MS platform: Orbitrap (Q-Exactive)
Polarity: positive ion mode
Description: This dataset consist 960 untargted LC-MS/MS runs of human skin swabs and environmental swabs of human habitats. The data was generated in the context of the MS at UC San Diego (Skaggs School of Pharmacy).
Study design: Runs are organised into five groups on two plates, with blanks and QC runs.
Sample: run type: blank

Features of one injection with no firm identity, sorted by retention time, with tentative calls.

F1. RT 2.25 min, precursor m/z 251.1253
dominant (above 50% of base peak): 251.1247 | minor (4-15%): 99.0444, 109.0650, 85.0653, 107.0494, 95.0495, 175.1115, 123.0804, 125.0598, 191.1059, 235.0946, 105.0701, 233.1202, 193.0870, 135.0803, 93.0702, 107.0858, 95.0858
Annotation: Likely formula C12H20O4 ([M+Na]+, ion C12H20NaO4+).
Peaks: m/z 85.0653 C5H9O+; m/z 93.0702 C7H9+; m/z 95.0495 C6H7O+; m/z 95.0858 C7H11+; m/z 99.0444 C5H7O2+; m/z 105.0701 C8H9+; m/z 107.0494 C7H7O+; m/z 107.0858 C8H11+; m/z 109.0650 C7H9O+; m/z 125.0598 C7H9O2+; m/z 175.1115 C12H15O+; m/z 191.1059 C12H15O2+; m/z 235.0946 C11H16NaO4+; m/z 251.1247 C12H20NaO4+ precursor

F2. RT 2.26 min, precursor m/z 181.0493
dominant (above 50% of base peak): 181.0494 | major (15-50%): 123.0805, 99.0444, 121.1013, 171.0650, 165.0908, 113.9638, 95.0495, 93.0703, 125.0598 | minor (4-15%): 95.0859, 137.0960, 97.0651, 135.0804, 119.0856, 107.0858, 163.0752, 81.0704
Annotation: Composition C9H9O4+; not identified further.

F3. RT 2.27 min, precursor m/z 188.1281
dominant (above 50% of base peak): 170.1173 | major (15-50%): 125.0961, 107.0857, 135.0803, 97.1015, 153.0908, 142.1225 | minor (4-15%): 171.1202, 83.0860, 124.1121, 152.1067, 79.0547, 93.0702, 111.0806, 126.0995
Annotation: [M+H]+ of C9H17NO3; best candidate, uncertain: 9-amino-9-oxononanoic acid, NC(=O)CCCCCCCC(=O)O. Likely class: Fatty Acyls.
Chance of each structure for C9H17NO3 [M+H]+: 9-amino-9-oxononanoic acid, NC(=O)CCCCCCCC(=O)O (0.52); 8-amino-7-oxononanoic acid, CC(N)C(=O)CCCCCC(=O)O (0.07); 8-amino-2-methyl-8-oxooctanoic acid, CC(CCCCCC(N)=O)C(=O)O (0.05); not listed (0.36)
Peaks: m/z 79.0547 C6H7+; m/z 83.0860 C6H11+; m/z 93.0702 C7H9+; m/z 97.1015 C7H13+; m/z 107.0857 C8H11+; m/z 111.0806 C7H11O+; m/z 124.1121 C8H14N+; m/z 142.1225 C8H16NO+; m/z 152.1067 C9H14NO+; m/z 153.0908 C9H13O2+; m/z 170.1173 C9H16NO2+

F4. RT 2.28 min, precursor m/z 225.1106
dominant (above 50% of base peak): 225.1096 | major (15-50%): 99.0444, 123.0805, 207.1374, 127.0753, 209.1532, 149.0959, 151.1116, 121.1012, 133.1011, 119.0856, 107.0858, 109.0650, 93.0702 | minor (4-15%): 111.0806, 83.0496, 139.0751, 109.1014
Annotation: Tentative composition C10H18NaO4+. The call may need more than this one scan.
Peaks: m/z 83.0496 C5H7O+; m/z 93.0702 C7H9+; m/z 99.0444 C5H7O2+; m/z 107.0858 C8H11+; m/z 109.0650 C7H9O+; m/z 109.1014 C8H13+; m/z 111.0806 C7H11O+; m/z 119.0856 C9H11+; m/z 127.0753 C7H11O2+; m/z 133.1011 C10H13+; m/z 139.0751 C8H11O2+; m/z 149.0959 C10H13O+; m/z 151.1116 C10H15O+; m/z 225.1096 C10H18NaO4+ precursor

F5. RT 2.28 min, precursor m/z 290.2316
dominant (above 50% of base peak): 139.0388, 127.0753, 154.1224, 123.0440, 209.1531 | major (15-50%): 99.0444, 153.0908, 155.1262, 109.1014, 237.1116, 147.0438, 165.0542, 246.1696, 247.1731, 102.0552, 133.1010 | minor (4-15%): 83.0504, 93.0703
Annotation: Likely formula C15H31NO4 ([M+H]+, ion C15H32NO4+). A better scan would help confirm this.
Peaks: m/z 93.0703 C7H9+; m/z 99.0444 C5H7O2+; m/z 102.0552 C4H8NO2+; m/z 109.1014 C8H13+; m/z 123.0440 C7H7O2+; m/z 127.0753 C7H11O2+; m/z 133.1010 C10H13+; m/z 153.0908 C9H13O2+; m/z 154.1224 C9H16NO+; m/z 209.1531 C13H21O2+; m/z 246.1696 C12H24NO4+

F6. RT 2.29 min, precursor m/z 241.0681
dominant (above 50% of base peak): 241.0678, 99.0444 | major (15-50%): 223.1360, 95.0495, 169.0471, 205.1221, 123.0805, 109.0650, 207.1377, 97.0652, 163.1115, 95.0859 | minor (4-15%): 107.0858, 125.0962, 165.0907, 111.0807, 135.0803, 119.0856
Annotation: Tentative composition C9H14NaO6+. Another ion of the same compound would help confirm this.
Peaks: m/z 95.0495 C6H7O+; m/z 95.0859 C7H11+; m/z 97.0652 C6H9O+; m/z 99.0444 C5H7O2+; m/z 109.0650 C7H9O+; m/z 111.0807 C7H11O+; m/z 169.0471 C6H10NaO4+; m/z 241.0678 C9H14NaO6+ precursor

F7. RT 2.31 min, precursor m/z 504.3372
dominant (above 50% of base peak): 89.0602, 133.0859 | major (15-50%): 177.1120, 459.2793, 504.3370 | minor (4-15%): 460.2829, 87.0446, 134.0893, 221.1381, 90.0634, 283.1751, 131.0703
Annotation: [M+NH4]+ of C22H46O11; best candidate, uncertain: CCOCCOCCOCCOCCOCCOCCOCCOCCOCCOCCO. Likely class: Organooxygen compounds.
Chance of each structure for C22H46O11 [M+NH4]+: CCOCCOCCOCCOCCOCCOCCOCCOCCOCCOCCO (0.63); OCCOCCOCCOCCOCCCCOCCOCCOCCOCCOCCO (0.03); not listed (0.34)
Peaks: m/z 87.0446 C4H7O2+; m/z 89.0602 C4H9O2+; m/z 131.0703 C6H11O3+; m/z 133.0859 C6H13O3+; m/z 177.1120 C8H17O4+; m/z 221.1381 C10H21O5+; m/z 283.1751 C12H27O7+; m/z 459.2793 C20H43O11+; m/z 504.3370 C22H50NO11+ precursor

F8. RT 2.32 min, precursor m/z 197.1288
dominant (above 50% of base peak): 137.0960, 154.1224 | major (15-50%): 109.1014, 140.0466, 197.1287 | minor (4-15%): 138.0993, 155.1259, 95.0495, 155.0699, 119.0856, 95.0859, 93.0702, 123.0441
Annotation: Likely formula C10H16N2O2 ([M+H]+, ion C10H17N2O2+).
Peaks: m/z 93.0702 C7H9+; m/z 95.0495 C6H7O+; m/z 95.0859 C7H11+; m/z 109.1014 C8H13+; m/z 119.0856 C9H11+; m/z 123.0441 C7H7O2+; m/z 137.0960 C9H13O+; m/z 154.1224 C9H16NO+; m/z 197.1287 C10H17N2O2+ precursor

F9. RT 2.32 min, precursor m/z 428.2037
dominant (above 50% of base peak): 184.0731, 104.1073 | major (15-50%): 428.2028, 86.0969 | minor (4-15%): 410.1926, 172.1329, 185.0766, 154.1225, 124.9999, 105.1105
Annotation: Probably LPC 9:1;O2, C17H34NO9P, as [M+H]+.
Peaks: m/z 86.0969 C5H12N+; m/z 104.1073 C5H14NO+; m/z 124.9999 C2H6O4P+; m/z 154.1225 C9H16NO+; m/z 172.1329 C9H18NO2+; m/z 184.0731 C5H15NO4P+; m/z 410.1926 C17H33NO8P+; m/z 428.2028 C17H35NO9P+ precursor

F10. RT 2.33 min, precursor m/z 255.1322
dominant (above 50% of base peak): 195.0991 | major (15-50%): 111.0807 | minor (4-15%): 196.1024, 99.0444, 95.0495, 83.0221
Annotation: By mass alone: 111.0807 C7H11O+, 99.0444 C5H7O2+.

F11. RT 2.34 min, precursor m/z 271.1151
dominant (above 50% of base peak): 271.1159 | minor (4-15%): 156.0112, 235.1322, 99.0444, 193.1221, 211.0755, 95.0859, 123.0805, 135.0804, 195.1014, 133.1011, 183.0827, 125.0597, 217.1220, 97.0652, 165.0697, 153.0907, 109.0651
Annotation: Tentative composition C11H20NaO6+. Another ion of the same compound would help confirm this.
Peaks: m/z 95.0859 C7H11+; m/z 97.0652 C6H9O+; m/z 99.0444 C5H7O2+; m/z 109.0651 C7H9O+; m/z 125.0597 C7H9O2+; m/z 133.1011 C10H13+; m/z 153.0907 C9H13O2+; m/z 195.1014 C11H15O3+; m/z 271.1159 C11H20NaO6+ precursor

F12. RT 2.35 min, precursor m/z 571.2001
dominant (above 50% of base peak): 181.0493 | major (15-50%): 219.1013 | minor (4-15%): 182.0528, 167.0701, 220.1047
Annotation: Likely formula C26H34O14 ([M+H]+, ion C26H35O14+).
Peaks: m/z 167.0701 C9H11O3+; m/z 181.0493 C9H9O4+; m/z 219.1013 C13H15O3+

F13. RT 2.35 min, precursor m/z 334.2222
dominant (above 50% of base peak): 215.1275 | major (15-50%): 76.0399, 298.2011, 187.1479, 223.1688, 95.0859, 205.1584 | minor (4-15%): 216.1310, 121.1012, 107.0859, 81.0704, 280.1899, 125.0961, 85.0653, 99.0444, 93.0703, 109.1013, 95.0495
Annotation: Likely formula C16H31NO6 ([M+H]+, ion C16H32NO6+). A better scan would help confirm this.
Chance of each structure for C16H31NO6 [M+H]+: O=C(O)CNC(=O)CCCCCCCC(O)C(O)CCCCO (in silico) (0.12); not listed (0.88)
Peaks: m/z 76.0399 C2H6NO2+; m/z 81.0704 C6H9+; m/z 85.0653 C5H9O+; m/z 93.0703 C7H9+; m/z 95.0495 C6H7O+; m/z 95.0859 C7H11+; m/z 99.0444 C5H7O2+; m/z 107.0859 C8H11+; m/z 109.1013 C8H13+; m/z 187.1479 C14H19+; m/z 205.1584 C14H21O+; m/z 215.1275 C11H19O4+; m/z 223.1688 C14H23O2+; m/z 280.1899 C16H26NO3+; m/z 298.2011 C16H28NO4+

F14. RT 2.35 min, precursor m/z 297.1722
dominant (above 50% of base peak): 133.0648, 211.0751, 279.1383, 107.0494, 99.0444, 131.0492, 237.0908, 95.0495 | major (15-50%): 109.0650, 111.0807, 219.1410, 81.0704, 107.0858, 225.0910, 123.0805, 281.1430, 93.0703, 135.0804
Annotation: By mass alone: 111.0807 C7H11O+, 109.0650 C7H9O+, 107.0858 C8H11+, 107.0494 C7H7O+, 95.0495 C6H7O+, 93.0703 C7H9+, 81.0704 C6H9+. Tentative formulas, best first: C16H26ClN2O+ (score 0.12, explains 86%).

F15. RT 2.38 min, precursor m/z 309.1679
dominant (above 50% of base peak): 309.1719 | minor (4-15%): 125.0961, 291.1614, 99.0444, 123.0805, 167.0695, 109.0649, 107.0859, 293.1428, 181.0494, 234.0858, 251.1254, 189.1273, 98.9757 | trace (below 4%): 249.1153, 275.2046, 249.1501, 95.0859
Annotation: By mass alone: 109.0649 C7H9O+, 107.0859 C8H11+, 99.0444 C5H7O2+, 95.0859 C7H11+.
